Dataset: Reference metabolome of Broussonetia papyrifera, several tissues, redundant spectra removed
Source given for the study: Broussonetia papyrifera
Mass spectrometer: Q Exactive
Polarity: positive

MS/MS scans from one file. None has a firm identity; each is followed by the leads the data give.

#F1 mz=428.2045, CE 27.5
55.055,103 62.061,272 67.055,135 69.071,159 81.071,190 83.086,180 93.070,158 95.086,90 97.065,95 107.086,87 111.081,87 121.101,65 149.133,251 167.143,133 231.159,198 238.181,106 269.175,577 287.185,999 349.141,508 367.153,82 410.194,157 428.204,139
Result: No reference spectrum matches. No formula scored well. Precursor loses C2H8NO4P to 287.185. Low-mass fragments fit 167.143 C11H19O+, 149.133 C11H17+, 121.101 C9H13+, 111.081 C7H11O+, 107.086 C8H11+, 97.065 C6H9O+, 95.086 C7H11+, 93.070 C7H9+, 83.086 C6H11+, 81.071 C6H9+.

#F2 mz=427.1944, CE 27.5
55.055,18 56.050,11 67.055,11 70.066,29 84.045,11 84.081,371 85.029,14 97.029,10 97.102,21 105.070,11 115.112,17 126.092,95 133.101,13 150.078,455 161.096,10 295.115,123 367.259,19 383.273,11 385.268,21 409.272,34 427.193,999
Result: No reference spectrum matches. No formula scored well. Low-mass fragments fit 150.078 C6H8N5+, 126.092 C7H12NO+, 84.081 C5H10N+. Often a marker: 84.081 (lysine or pipecolate immonium); isomers are possible.

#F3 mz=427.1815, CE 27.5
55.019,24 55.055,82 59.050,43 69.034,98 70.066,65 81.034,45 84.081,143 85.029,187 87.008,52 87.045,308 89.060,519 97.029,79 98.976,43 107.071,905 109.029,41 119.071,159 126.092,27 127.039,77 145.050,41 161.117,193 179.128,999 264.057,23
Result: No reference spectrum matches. No formula scored well. Low-mass fragments fit 161.117 C8H17O3+, 127.039 C6H7O3+, 119.071 C5H11O3+, 107.071 C4H11O3+, 97.029 C5H5O2+, 89.060 C4H9O2+, 87.045 C4H7O2+, 87.008 C3H3O3+, 85.029 C4H5O2+, 84.081 C5H10N+. Often a marker: 89.060 (polyethylene glycol unit); isomers are possible.

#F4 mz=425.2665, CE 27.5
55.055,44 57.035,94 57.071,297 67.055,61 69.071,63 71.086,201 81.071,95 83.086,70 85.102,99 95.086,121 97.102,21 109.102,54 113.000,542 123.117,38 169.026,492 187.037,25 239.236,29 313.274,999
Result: [M+H]+ of C20H41O7P; a weak lead is CCCCCCCCCCCCCCCC(=O)OCC(O)COP(=O)(O)OC or something close to it. Likely class: Glycerophospholipids.
Annotated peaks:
- 55.055 C4H7+
- 57.035 C3H5O+
- 57.071 C4H9+
- 67.055 C5H7+
- 69.071 C5H9+
- 71.086 C5H11+
- 81.071 C6H9+
- 83.086 C6H11+
- 85.102 C6H13+
- 95.086 C7H11+
- 109.102 C8H13+
- 113.000 CH6O4P+
- 169.026 C4H10O5P+
- 313.274 C19H37O3+
Ranked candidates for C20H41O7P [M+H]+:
- CCCCCCCCCCCCCCCC(=O)OCC(O)COP(=O)(O)OC, p=0.68
- CCCCCCCCCCCCCCCC(=O)OC(CO)COP(=O)(O)OC (in silico), p=0.03
- not listed, p=0.29

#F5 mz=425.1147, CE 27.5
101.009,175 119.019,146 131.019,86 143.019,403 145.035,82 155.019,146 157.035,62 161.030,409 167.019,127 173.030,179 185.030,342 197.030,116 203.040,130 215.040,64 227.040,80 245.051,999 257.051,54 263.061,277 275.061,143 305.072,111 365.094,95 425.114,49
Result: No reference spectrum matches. No formula scored well. Precursor loses C6H10O5 to 263.061, C6H12O6 to 245.051, C12H20O10 to 101.009.

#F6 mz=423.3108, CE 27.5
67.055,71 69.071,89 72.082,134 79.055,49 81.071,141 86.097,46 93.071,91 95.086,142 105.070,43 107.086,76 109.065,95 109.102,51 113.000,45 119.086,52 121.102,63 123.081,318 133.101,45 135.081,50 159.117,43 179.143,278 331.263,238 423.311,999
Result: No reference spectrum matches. No formula scored well. Low-mass fragments fit 159.117 C12H15+, 135.081 C9H11O+, 133.101 C10H13+, 123.081 C8H11O+, 121.102 C9H13+, 119.086 C9H11+, 109.102 C8H13+, 109.065 C7H9O+, 107.086 C8H11+, 105.070 C8H9+, 95.086 C7H11+, 93.071 C7H9+, 86.097 C5H12N+, 81.071 C6H9+, 79.055 C6H7+.

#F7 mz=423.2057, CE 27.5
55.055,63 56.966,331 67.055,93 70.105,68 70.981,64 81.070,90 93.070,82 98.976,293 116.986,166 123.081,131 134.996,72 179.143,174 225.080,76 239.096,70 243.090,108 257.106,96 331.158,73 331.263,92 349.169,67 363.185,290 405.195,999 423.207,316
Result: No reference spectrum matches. No formula scored well. Precursor loses H2O to 405.195, C2H4O2 to 363.185. Low-mass fragments fit 123.081 C8H11O+, 93.070 C7H9+, 81.070 C6H9+.

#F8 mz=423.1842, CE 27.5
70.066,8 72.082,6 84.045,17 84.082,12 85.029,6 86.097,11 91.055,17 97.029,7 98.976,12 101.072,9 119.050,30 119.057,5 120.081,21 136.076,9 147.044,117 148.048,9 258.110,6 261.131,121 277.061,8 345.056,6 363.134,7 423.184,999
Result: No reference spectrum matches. No formula scored well. Precursor loses C6H10O5 to 261.131. Low-mass fragments fit 136.076 C8H10NO+, 120.081 C8H10N+, 101.072 C4H9N2O+, 97.029 C5H5O2+, 91.055 C7H7+, 86.097 C5H12N+, 84.082 C5H10N+, 84.045 C4H6NO+. Often a marker: 120.081 (phenylalanine immonium); isomers are possible.

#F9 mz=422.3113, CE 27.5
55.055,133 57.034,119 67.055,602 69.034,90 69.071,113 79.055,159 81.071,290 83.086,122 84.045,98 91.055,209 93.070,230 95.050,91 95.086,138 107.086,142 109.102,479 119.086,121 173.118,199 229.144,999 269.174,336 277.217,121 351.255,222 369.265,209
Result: A weak lead: MG 18:1;O3, C21H40O7, [M+NH4]+.
Annotated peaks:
- 55.055 C4H7+
- 57.034 C3H5O+
- 67.055 C5H7+
- 69.034 C4H5O+
- 69.071 C5H9+
- 79.055 C6H7+
- 81.071 C6H9+
- 83.086 C6H11+
- 91.055 C7H7+
- 93.070 C7H9+
- 95.050 C6H7O+
- 95.086 C7H11+
- 107.086 C8H11+
- 109.102 C8H13+
- 119.086 C9H11+
- 173.118 C9H17O3+
- 229.144 C12H21O4+
- 277.217 C18H29O2+
- 351.255 C21H35O4+
- 369.265 C21H37O5+

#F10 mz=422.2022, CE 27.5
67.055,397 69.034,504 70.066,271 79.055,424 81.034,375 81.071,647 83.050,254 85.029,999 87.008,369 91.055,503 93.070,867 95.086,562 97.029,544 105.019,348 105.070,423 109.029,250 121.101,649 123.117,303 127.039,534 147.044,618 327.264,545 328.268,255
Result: Best ion formula, uncertain: C18H32NO10+.
Annotated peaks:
- 67.055 C5H7+
- 69.034 C4H5O+
- 79.055 C6H7+
- 81.034 C5H5O+
- 81.071 C6H9+
- 83.050 C5H7O+
- 85.029 C4H5O2+
- 87.008 C3H3O3+
- 91.055 C7H7+
- 93.070 C7H9+
- 95.086 C7H11+
- 97.029 C5H5O2+
- 105.019 C3H5O4+
- 105.070 C8H9+
- 109.029 C6H5O2+
- 121.101 C9H13+
- 123.117 C9H15+
- 127.039 C6H7O3+
- 147.044 C9H7O2+

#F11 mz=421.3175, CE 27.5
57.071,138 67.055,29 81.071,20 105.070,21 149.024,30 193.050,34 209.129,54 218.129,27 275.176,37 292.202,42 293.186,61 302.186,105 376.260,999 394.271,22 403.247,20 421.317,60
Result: Best ion formula, uncertain: C23H41N4O3+.
Annotated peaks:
- 57.071 C4H9+
- 209.129 C11H17N2O2+
- 293.186 C16H25N2O3+
- 376.260 C21H34N3O3+
- 421.317 C23H41N4O3+ (precursor)

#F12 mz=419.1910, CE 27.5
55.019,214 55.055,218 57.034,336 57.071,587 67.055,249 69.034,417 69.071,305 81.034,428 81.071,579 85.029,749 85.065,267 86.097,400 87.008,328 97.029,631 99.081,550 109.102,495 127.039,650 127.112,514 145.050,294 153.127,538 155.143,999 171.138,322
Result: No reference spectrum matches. No formula scored well. Low-mass fragments fit 155.143 C10H19O+, 127.112 C8H15O+, 127.039 C6H7O3+, 109.102 C8H13+, 99.081 C6H11O+, 97.029 C5H5O2+, 87.008 C3H3O3+, 86.097 C5H12N+, 85.065 C5H9O+, 85.029 C4H5O2+, 81.071 C6H9+, 81.034 C5H5O+. Often a marker: 86.097 (leucine or isoleucine immonium); isomers are possible.

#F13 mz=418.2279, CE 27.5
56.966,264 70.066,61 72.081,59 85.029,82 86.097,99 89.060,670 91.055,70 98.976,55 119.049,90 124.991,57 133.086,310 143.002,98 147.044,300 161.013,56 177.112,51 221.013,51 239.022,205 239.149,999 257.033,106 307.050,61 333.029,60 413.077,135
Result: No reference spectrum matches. Tentative formulas, best first: C16H36NO11+ (55% of fragment height). Low-mass fragments fit 133.086 C6H13O3+, 91.055 C7H7+, 89.060 C4H9O2+, 85.029 C4H5O2+, 72.081 C4H10N+, 70.066 C4H8N+. Often a marker: 133.086 (polyethylene glycol unit), 89.060 (polyethylene glycol unit); isomers are possible.

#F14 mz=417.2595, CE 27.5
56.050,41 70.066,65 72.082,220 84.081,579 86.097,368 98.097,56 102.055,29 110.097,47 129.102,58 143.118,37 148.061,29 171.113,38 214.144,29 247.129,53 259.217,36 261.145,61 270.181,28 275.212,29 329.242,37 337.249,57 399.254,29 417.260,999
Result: Ion C20H37N2O7+, likely [M+H]+ of C20H36N2O7; structure open.
Annotated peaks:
- 56.050 C3H6N+
- 70.066 C4H8N+
- 72.082 C4H10N+
- 84.081 C5H10N+
- 86.097 C5H12N+
- 98.097 C6H12N+
- 102.055 C4H8NO2+
- 110.097 C7H12N+
- 129.102 C6H13N2O+
- 143.118 C7H15N2O+
- 148.061 C5H10NO4+
- 171.113 C8H15N2O2+
- 214.144 C11H20NO3+
- 247.129 C10H19N2O5+
- 259.217 C17H27N2+
- 261.145 C11H21N2O5+
- 275.212 C17H27N2O+
- 337.249 C19H33N2O3+
- 417.260 C20H37N2O7+ (precursor)

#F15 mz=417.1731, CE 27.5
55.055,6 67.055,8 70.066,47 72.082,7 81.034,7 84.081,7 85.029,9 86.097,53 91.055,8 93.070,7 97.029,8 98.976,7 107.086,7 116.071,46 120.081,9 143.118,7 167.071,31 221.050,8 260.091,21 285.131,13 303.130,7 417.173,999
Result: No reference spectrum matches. No formula scored well. Precursor loses C5H8O4 to 285.131. Low-mass fragments fit 143.118 C7H15N2O+, 120.081 C8H10N+, 116.071 C5H10NO2+, 107.086 C8H11+, 97.029 C5H5O2+, 93.070 C7H9+, 91.055 C7H7+, 86.097 C5H12N+, 85.029 C4H5O2+, 84.081 C5H10N+, 81.034 C5H5O+, 67.055 C5H7+. Often a marker: 120.081 (phenylalanine immonium), 91.055 (benzyl or tropylium), 86.097 (leucine or isoleucine immonium); isomers are possible.

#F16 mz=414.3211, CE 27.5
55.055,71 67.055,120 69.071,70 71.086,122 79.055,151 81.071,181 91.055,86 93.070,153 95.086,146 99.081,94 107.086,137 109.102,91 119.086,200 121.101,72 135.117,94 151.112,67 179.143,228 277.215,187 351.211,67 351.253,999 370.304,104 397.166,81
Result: Ion C23H44NO5+, likely [M+NH4]+ of C23H40O5; structure open.
Annotated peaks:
- 55.055 C4H7+
- 67.055 C5H7+
- 69.071 C5H9+
- 71.086 C5H11+
- 79.055 C6H7+
- 81.071 C6H9+
- 91.055 C7H7+
- 93.070 C7H9+
- 95.086 C7H11+
- 99.081 C6H11O+
- 107.086 C8H11+
- 109.102 C8H13+
- 119.086 C9H11+
- 121.101 C9H13+
- 135.117 C10H15+
- 151.112 C10H15O+
- 179.143 C12H19O+

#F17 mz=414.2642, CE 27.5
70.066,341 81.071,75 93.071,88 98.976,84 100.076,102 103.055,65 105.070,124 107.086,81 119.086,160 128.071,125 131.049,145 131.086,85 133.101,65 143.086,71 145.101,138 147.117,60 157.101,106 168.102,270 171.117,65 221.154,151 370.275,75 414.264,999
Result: Ion C25H36NO4+, likely [M+H]+ of C25H35NO4; structure open.
Annotated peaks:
- 70.066 C4H8N+
- 81.071 C6H9+
- 93.071 C7H9+
- 100.076 C5H10NO+
- 103.055 C8H7+
- 105.070 C8H9+
- 107.086 C8H11+
- 119.086 C9H11+
- 128.071 C6H10NO2+
- 131.049 C9H7O+
- 131.086 C10H11+
- 133.101 C10H13+
- 143.086 C11H11+
- 145.101 C11H13+
- 147.117 C11H15+
- 157.101 C12H13+
- 168.102 C9H14NO2+
- 171.117 C13H15+
- 221.154 C14H21O2+
- 370.275 C24H36NO2+
- 414.264 C25H36NO4+ (precursor)

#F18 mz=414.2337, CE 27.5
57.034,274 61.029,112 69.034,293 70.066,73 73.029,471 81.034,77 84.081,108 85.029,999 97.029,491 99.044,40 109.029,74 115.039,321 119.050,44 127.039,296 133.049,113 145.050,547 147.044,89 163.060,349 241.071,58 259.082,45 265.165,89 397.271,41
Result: [M+NH4]+ of C17H32O10; a weak lead is hexyl 6-O-pentopyranosylhexopyranoside, CCCCCCOC1OC(COC2OCC(O)C(O)C2O)C(O)C(O)C1O or something close to it. Likely class: Fatty Acyls.
Annotated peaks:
- 57.034 C3H5O+
- 61.029 C2H5O2+
- 69.034 C4H5O+
- 73.029 C3H5O2+
- 81.034 C5H5O+
- 85.029 C4H5O2+
- 97.029 C5H5O2+
- 99.044 C5H7O2+
- 109.029 C6H5O2+
- 115.039 C5H7O3+
- 119.050 C8H7O+
- 127.039 C6H7O3+
- 133.049 C5H9O4+
- 145.050 C6H9O4+
- 147.044 C9H7O2+
- 163.060 C6H11O5+
- 265.165 C12H25O6+
Ranked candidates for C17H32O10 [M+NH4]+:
- hexyl 6-O-pentopyranosylhexopyranoside, CCCCCCOC1OC(COC2OCC(O)C(O)C2O)C(O)C(O)C1O, p=0.61
- 1-Hexanol arabinosylglucoside, CCCCCCOC1OC(COC2OC(CO)C(O)C2O)C(O)C(O)C1O, p=0.03
- not listed, p=0.36

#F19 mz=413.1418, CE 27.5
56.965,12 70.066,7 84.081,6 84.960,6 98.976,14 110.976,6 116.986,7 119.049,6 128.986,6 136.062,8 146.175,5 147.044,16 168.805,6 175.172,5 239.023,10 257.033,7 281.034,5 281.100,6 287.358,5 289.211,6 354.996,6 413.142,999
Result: Tentatively N6-Threonylcarbamoyladenosine, CC(O)C(NC(=O)Nc1ncnc2c1ncn2C1OC(CO)C(O)C1O)C(=O)O (C15H20N6O8, [M+H]+).

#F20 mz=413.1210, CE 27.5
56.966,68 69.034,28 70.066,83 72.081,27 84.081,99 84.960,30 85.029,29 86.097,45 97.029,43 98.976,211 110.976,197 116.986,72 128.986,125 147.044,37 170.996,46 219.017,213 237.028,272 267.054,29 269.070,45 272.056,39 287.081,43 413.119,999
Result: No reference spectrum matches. No formula scored well. Low-mass fragments fit 97.029 C5H5O2+, 85.029 C4H5O2+, 84.081 C5H10N+, 72.081 C4H10N+, 70.066 C4H8N+. Often a marker: 84.081 (lysine or pipecolate immonium), 70.066 (proline immonium); isomers are possible.

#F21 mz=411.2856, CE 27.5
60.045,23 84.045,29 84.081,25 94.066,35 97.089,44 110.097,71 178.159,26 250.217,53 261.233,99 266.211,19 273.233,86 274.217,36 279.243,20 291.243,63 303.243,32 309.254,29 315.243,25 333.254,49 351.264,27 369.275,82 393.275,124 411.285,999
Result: Ion C22H39N2O5+, likely [M+H]+ of C22H38N2O5; structure open.
Annotated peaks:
- 60.045 C2H6NO+
- 84.045 C4H6NO+
- 84.081 C5H10N+
- 94.066 C6H8N+
- 110.097 C7H12N+
- 178.159 C12H20N+
- 250.217 C16H28NO+
- 261.233 C17H29N2+
- 266.211 C16H28NO2+
- 273.233 C18H29N2+
- 274.217 C18H28NO+
- 279.243 C17H31N2O+
- 291.243 C18H31N2O+
- 309.254 C18H33N2O2+
- 315.243 C20H31N2O+
- 333.254 C20H33N2O2+
- 351.264 C20H35N2O3+
- 369.275 C20H37N2O4+
- 411.285 C22H39N2O5+ (precursor)

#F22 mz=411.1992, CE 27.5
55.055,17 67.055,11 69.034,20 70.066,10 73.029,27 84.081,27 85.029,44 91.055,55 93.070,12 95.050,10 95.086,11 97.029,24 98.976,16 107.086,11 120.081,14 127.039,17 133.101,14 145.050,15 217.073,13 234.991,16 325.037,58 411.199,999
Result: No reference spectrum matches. No formula scored well. Low-mass fragments fit 145.050 C6H9O4+, 133.101 C10H13+, 127.039 C6H7O3+, 120.081 C8H10N+, 107.086 C8H11+, 97.029 C5H5O2+, 95.086 C7H11+, 95.050 C6H7O+, 93.070 C7H9+, 91.055 C7H7+, 85.029 C4H5O2+, 84.081 C5H10N+. Often a marker: 120.081 (phenylalanine immonium), 91.055 (benzyl or tropylium), 84.081 (lysine or pipecolate immonium); isomers are possible.
